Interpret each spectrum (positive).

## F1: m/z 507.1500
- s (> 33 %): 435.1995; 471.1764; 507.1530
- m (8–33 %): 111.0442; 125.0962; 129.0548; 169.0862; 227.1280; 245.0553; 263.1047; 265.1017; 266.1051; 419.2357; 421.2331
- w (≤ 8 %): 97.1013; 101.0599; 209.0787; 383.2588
Small ions: 129.0548 C6H9O3+, 125.0962 C8H13O+, 111.0442 C6H7O2+, 101.0599 C5H9O2+, 97.1013 C7H13+. No formula scored well. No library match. Elutes at 10.4 min.

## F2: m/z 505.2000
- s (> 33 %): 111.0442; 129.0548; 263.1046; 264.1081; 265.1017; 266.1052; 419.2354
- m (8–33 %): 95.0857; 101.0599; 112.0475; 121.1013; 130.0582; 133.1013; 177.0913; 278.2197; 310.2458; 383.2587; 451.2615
Small ions: 133.1013 C10H13+, 129.0548 C6H9O3+, 121.1013 C9H13+, 111.0442 C6H7O2+, 101.0599 C5H9O2+, 95.0857 C7H11+. No formula scored well. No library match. Elutes at 10.4 min.

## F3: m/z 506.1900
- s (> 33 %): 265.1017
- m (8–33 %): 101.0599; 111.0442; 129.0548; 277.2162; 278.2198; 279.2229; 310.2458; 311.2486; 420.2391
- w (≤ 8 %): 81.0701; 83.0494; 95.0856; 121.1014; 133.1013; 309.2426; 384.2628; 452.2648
Small ions: 133.1013 C10H13+, 129.0548 C6H9O3+, 121.1014 C9H13+, 111.0442 C6H7O2+, 101.0599 C5H9O2+, 95.0856 C7H11+, 83.0494 C5H7O+, 81.0701 C6H9+. No formula scored well. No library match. Elutes at 10.4 min.

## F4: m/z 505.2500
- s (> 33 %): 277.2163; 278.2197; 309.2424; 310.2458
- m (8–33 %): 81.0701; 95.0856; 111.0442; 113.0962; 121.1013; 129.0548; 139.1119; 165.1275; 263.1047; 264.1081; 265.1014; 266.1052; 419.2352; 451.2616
Small ions: 165.1275 C11H17O+, 139.1119 C9H15O+, 129.0548 C6H9O3+, 121.1013 C9H13+, 113.0962 C7H13O+, 111.0442 C6H7O2+, 95.0856 C7H11+, 81.0701 C6H9+. No formula scored well. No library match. Elutes at 10.4 min.

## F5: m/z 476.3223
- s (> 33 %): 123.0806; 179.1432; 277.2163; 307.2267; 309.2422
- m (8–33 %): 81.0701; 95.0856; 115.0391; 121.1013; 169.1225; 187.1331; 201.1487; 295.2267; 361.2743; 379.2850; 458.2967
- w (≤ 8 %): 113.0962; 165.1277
Ion formula probably C24H46NO8+. A better scan would help confirm this. Elutes at 10.4 min.
Fragment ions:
  81.0701 = C6H9+
  95.0856 = C7H11+
  113.0962 = C7H13O+
  115.0391 = C5H7O3+
  121.1013 = C9H13+
  123.0806 = C8H11O+
  165.1277 = C11H17O+
  169.1225 = C10H17O2+
  179.1432 = C12H19O+
  187.1331 = C10H19O3+
  201.1487 = C11H21O3+
  295.2267 = C18H31O3+
  309.2422 = C19H33O3+
  361.2743 = C23H37O3+
  379.2850 = C23H39O4+ (CH7NO4 lost)

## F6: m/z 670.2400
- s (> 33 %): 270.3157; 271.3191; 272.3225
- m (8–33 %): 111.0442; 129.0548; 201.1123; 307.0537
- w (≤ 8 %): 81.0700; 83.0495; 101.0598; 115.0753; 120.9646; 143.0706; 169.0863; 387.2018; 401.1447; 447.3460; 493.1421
Small ions: 129.0548 C6H9O3+, 111.0442 C6H7O2+. No formula scored well. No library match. Elutes at 10.4 min.

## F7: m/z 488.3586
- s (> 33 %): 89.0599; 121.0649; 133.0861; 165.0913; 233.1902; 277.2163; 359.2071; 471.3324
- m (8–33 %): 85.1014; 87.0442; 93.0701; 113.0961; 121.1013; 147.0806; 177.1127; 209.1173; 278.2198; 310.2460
[M+NH4]+ of C26H46O7, probably CC(C)(C)CC(C)(C)c1ccc(OCCOCCOCCOCCOCCOCCO)cc1. Likely class: Benzene and substituted derivatives. Elutes at 10.4 min.
Chance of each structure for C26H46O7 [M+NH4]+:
  CC(C)(C)CC(C)(C)c1ccc(OCCOCCOCCOCCOCCOCCO)cc1, p=76%
  other, p=24%
Fragment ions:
  85.1014 = C6H13+
  87.0442 = C4H7O2+
  93.0701 = C7H9+
  113.0961 = C7H13O+
  121.0649 = C8H9O+
  121.1013 = C9H13+
  147.0806 = C10H11O+
  165.0913 = C10H13O2+
  209.1173 = C12H17O3+
  233.1902 = C16H25O+ from *CCOc1ccc(C(C)(C)CC(C)(C)C)cc1
  359.2071 = C18H31O7+ from *c1ccc(OCCOCCOCCOCCOCCOCCO)cc1
  471.3324 = C26H47O7+ (NH3 lost)

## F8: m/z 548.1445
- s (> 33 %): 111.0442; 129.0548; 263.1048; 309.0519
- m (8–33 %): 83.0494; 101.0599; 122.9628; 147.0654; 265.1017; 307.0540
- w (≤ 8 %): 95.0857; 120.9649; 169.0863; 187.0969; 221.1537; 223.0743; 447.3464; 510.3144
Small ions: 169.0863 C9H13O3+, 147.0654 C6H11O4+, 129.0548 C6H9O3+, 111.0442 C6H7O2+, 101.0599 C5H9O2+, 83.0494 C5H7O+. No formula scored well. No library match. Elutes at 10.4 min.

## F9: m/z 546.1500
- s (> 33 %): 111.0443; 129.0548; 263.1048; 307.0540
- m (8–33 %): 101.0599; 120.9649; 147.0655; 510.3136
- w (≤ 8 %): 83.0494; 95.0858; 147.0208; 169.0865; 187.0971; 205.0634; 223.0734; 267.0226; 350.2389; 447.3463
Small ions: 169.0865 C9H13O3+, 147.0655 C6H11O4+, 129.0548 C6H9O3+, 111.0443 C6H7O2+, 101.0599 C5H9O2+, 83.0494 C5H7O+. No formula scored well. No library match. Elutes at 10.4 min.

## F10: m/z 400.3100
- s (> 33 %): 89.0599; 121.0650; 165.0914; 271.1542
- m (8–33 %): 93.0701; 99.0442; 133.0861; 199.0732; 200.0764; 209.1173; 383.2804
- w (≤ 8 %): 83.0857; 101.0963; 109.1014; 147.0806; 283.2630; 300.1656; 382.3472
Small ions: 165.0914 C10H13O2+, 133.0861 C6H13O3+, 121.0650 C8H9O+, 109.1014 C8H13+, 101.0963 C6H13O+, 99.0442 C5H7O2+, 93.0701 C7H9+, 89.0599 C4H9O2+, 83.0857 C6H11+. No formula scored well. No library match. Elutes at 10.4 min.

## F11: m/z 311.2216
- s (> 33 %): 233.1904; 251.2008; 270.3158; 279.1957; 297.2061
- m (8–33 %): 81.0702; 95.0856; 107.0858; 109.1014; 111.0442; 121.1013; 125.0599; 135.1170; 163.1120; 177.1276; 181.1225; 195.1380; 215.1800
Ion C18H31O4+, likely [M+H]+ of C18H30O4; structure open. Elutes at 10.5 min.
Fragment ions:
  81.0702 = C6H9+
  95.0856 = C7H11+
  107.0858 = C8H11+
  109.1014 = C8H13+
  111.0442 = C6H7O2+
  121.1013 = C9H13+
  125.0599 = C7H9O2+
  135.1170 = C10H15+
  163.1120 = C11H15O+
  177.1276 = C12H17O+
  181.1225 = C11H17O2+
  195.1380 = C12H19O2+
  215.1800 = C16H23+ (C2H8O4 lost)
  233.1904 = C16H25O+ (C2H6O3 lost)
  251.2008 = C16H27O2+ (C2H4O2 lost)
  279.1957 = C17H27O3+ (CH4O lost)
  297.2061 = C17H29O4+ (CH2 lost)

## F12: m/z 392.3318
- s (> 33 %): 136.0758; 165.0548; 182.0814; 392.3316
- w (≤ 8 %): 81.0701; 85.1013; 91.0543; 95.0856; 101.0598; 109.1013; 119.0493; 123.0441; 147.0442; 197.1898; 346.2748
Small ions: 136.0758 C8H10NO+, 123.0441 C7H7O2+. No formula scored well. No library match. Elutes at 10.5 min.

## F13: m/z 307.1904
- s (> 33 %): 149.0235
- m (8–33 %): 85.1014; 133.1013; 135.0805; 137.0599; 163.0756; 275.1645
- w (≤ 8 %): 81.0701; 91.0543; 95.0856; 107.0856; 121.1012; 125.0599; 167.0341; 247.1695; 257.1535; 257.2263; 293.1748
Ion formula probably C18H27O4+. Elutes at 10.5 min.
Fragment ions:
  81.0701 = C6H9+
  85.1014 = C6H13+
  107.0856 = C8H11+
  133.1013 = C10H13+
  135.0805 = C9H11O+
  137.0599 = C8H9O2+
  149.0235 = C8H5O3+
  163.0756 = C10H11O2+
  275.1645 = C17H23O3+ (CH4O lost)
  293.1748 = C17H25O4+ (CH2 lost)

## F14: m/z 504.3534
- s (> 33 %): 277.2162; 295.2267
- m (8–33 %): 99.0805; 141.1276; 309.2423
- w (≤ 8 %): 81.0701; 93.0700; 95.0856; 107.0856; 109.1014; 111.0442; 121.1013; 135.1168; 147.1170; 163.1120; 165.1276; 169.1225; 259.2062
Ion C26H50NO8+, likely [M+NH4]+ of C26H46O8; structure open. Elutes at 10.5 min.
Fragment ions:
  81.0701 = C6H9+
  93.0700 = C7H9+
  95.0856 = C7H11+
  99.0805 = C6H11O+
  107.0856 = C8H11+
  109.1014 = C8H13+
  111.0442 = C6H7O2+
  121.1013 = C9H13+
  135.1168 = C10H15+
  141.1276 = C9H17O+
  147.1170 = C11H15+
  163.1120 = C11H15O+
  165.1276 = C11H17O+
  169.1225 = C10H17O2+
  259.2062 = C18H27O+
  277.2162 = C18H29O2+
  295.2267 = C18H31O3+
  309.2423 = C19H33O3+

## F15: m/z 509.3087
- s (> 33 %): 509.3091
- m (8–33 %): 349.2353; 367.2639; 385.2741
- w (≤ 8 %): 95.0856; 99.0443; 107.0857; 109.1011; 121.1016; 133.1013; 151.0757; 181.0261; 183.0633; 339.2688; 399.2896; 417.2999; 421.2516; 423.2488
Ion C26H46NaO8+, likely [M+Na]+ of C26H46O8; structure open. A better scan would help confirm this. Elutes at 10.6 min.
Fragment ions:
  95.0856 = C7H11+
  99.0443 = C5H7O2+
  107.0857 = C8H11+
  109.1011 = C8H13+
  121.1016 = C9H13+
  133.1013 = C10H13+
  151.0757 = C9H11O2+
  183.0633 = C7H12NaO4+
  339.2688 = C24H35O+
  349.2353 = C19H34NaO4+
  367.2639 = C25H35O2+
  385.2741 = C25H37O3+
  417.2999 = C26H41O4+ (H5NaO4 lost)
  509.3091 = C26H46NaO8+ (precursor)

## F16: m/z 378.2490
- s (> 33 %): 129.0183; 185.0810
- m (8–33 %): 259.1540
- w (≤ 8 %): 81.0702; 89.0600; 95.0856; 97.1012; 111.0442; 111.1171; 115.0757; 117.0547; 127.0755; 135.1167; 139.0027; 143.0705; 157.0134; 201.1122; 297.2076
[M+NH4]+ of C18H32O7; best candidate, uncertain: Tributyl citrate, CCCCOC(=O)CC(O)(CC(=O)OCCCC)C(=O)OCCCC. Likely class: Carboxylic acids and derivatives. Elutes at 10.6 min.
Chance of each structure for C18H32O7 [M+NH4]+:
  Tributyl citrate, CCCCOC(=O)CC(O)(CC(=O)OCCCC)C(=O)OCCCC, p=59%
  tris(2-methylpropyl) 2-hydroxypropane-1,2,3-tricarboxylate, CC(C)COC(=O)CC(O)(CC(=O)OCC(C)C)C(=O)OCC(C)C, p=10%
  CCCCOC(=O)CC(O)(CC(=O)OCC(C)C)C(=O)OCC(C)C, p=4%
  other, p=27%
Fragment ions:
  129.0183 = C5H5O4+
  157.0134 = C6H5O5+
  185.0810 = C9H13O4+
  259.1540 = C13H23O5+

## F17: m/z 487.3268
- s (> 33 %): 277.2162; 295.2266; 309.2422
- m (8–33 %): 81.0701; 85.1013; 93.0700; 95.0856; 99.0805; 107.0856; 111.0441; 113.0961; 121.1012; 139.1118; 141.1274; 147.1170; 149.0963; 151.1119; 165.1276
Ion formula probably C26H47O8+. This ion alone may not settle the call. Elutes at 10.6 min.
Fragment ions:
  81.0701 = C6H9+
  85.1013 = C6H13+
  93.0700 = C7H9+
  95.0856 = C7H11+
  99.0805 = C6H11O+
  107.0856 = C8H11+
  111.0441 = C6H7O2+
  113.0961 = C7H13O+
  121.1012 = C9H13+
  139.1118 = C9H15O+
  141.1274 = C9H17O+
  147.1170 = C11H15+
  149.0963 = C10H13O+
  151.1119 = C10H15O+
  165.1276 = C11H17O+
  277.2162 = C18H29O2+
  295.2266 = C18H31O3+
  309.2422 = C19H33O3+

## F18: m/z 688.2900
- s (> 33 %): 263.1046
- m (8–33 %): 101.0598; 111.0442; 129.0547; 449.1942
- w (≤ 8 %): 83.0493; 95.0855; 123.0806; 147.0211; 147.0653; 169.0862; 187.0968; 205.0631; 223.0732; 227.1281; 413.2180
Small ions: 169.0862 C9H13O3+, 129.0547 C6H9O3+, 111.0442 C6H7O2+, 101.0598 C5H9O2+. No formula scored well. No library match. Elutes at 10.6 min.

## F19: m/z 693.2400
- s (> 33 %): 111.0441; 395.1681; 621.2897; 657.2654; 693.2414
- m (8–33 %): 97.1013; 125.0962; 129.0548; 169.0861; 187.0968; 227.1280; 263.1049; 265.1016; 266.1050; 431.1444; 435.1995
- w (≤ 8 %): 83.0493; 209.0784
Small ions: 129.0548 C6H9O3+, 125.0962 C8H13O+, 111.0441 C6H7O2+, 97.1013 C7H13+, 83.0493 C5H7O+. No formula scored well. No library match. Elutes at 10.6 min.

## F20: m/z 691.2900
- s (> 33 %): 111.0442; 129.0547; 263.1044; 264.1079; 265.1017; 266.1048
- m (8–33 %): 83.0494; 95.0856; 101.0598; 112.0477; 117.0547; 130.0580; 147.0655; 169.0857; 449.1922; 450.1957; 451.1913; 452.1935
Small ions: 147.0655 C6H11O4+, 129.0547 C6H9O3+, 117.0547 C5H9O3+, 111.0442 C6H7O2+, 101.0598 C5H9O2+, 95.0856 C7H11+, 83.0494 C5H7O+. No formula scored well. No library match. Elutes at 10.6 min.

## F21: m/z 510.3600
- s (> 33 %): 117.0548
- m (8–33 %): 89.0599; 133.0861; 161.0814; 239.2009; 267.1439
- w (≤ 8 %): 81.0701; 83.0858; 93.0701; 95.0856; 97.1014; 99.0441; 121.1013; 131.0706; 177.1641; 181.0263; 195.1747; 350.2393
Small ions: 161.0814 C7H13O4+, 133.0861 C6H13O3+, 117.0548 C5H9O3+, 97.1014 C7H13+, 95.0856 C7H11+, 89.0599 C4H9O2+, 83.0858 C6H11+, 81.0701 C6H9+. No formula scored well. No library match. Elutes at 10.6 min.

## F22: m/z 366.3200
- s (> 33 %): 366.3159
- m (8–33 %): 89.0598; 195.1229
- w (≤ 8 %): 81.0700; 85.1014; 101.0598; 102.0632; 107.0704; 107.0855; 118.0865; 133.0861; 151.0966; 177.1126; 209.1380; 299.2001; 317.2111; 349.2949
Small ions: 151.0966 C6H15O4+, 133.0861 C6H13O3+, 118.0865 C5H12NO2+, 107.0704 C4H11O3+, 101.0598 C5H9O2+, 89.0598 C4H9O2+, 85.1014 C6H13+. No formula scored well. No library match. Elutes at 10.6 min.

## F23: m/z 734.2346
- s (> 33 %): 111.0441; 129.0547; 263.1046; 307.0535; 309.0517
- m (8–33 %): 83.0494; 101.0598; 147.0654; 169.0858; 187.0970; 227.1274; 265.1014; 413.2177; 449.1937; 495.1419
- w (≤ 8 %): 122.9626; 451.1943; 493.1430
Small ions: 147.0654 C6H11O4+, 129.0547 C6H9O3+, 111.0441 C6H7O2+, 101.0598 C5H9O2+, 83.0494 C5H7O+. No formula scored well. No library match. Elutes at 10.6 min.

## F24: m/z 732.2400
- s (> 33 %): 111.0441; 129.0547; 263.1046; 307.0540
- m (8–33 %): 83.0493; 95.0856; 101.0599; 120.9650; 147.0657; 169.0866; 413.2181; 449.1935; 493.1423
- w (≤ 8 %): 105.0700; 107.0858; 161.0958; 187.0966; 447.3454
Small ions: 169.0866 C9H13O3+, 147.0657 C6H11O4+, 129.0547 C6H9O3+, 111.0441 C6H7O2+, 101.0599 C5H9O2+, 95.0856 C7H11+, 83.0493 C5H7O+. No formula scored well. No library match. Elutes at 10.6 min.

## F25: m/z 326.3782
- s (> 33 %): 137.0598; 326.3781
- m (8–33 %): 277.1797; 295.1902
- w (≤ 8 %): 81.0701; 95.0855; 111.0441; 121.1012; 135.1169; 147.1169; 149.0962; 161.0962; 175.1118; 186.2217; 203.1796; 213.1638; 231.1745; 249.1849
Ion formula probably C22H48N+. This spectrum alone may not be enough to confirm it. Elutes at 10.6 min.

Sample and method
Source given for the study: environmental samples
Acquired on: Q Exactive
Study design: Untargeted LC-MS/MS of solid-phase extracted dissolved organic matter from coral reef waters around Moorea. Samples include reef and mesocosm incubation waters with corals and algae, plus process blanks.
Extract: solid-phase extraction (PPL)
Material: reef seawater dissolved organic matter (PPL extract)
Setting: coral reef, Moorea
Study: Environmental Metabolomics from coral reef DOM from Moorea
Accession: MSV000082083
